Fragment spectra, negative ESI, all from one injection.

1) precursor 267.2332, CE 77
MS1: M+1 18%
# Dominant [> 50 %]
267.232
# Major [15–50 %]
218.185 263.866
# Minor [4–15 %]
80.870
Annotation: Ion formula probably C17H31O2-. Retention time: 513 s.

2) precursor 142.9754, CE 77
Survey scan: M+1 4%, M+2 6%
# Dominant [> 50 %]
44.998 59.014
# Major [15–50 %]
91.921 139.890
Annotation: Probably not a sample metabolite as such: salt cluster ion, C3H4O4K-. This scan alone may not settle the call. Estimated probability 0.95. Retention time: 513 s.

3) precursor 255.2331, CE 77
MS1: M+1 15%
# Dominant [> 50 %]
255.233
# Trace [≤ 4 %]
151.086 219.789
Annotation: Composition C16H31O2-; not identified further. This scan alone may not settle the call. Retention time: 515 s.

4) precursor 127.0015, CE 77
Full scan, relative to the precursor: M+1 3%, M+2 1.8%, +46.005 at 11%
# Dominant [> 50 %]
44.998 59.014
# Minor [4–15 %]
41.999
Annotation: Probably not a sample metabolite as such: salt cluster ion, C3H4O4Na-. Estimated probability 0.97. Retention time: 512 s.

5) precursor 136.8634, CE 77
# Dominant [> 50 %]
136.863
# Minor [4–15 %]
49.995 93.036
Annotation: Likely inorganic or metal-containing ion. This scan alone may not settle the call. Estimated probability 0.78. The spectrum may be mixed. Retention time: 512 s.

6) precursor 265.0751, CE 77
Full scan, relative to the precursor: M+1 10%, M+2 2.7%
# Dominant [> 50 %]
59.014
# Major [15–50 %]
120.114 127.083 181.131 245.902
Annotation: Ion formula probably C10H17O6S-. This scan alone may not settle the call. Estimated probability 0.82. Retention time: 513 s.
Peak formulas, by exact mass: 59.014 C2H3O2-

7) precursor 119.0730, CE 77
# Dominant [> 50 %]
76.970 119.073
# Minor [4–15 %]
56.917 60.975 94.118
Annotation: Likely inorganic or metal-containing ion. This scan alone may not settle the call. Estimated probability 0.78. The spectrum may be mixed. Retention time: 514 s.

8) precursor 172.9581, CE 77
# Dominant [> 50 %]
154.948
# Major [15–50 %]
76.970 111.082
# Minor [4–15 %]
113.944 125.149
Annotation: Likely inorganic or metal-containing ion. Estimated probability 0.80. The spectrum may be mixed. Retention time: 514 s.

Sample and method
MS platform: Thermo Orbitrap Exploris 240
Run type: pooled QC
Run details: material: Bacterial cells
Title: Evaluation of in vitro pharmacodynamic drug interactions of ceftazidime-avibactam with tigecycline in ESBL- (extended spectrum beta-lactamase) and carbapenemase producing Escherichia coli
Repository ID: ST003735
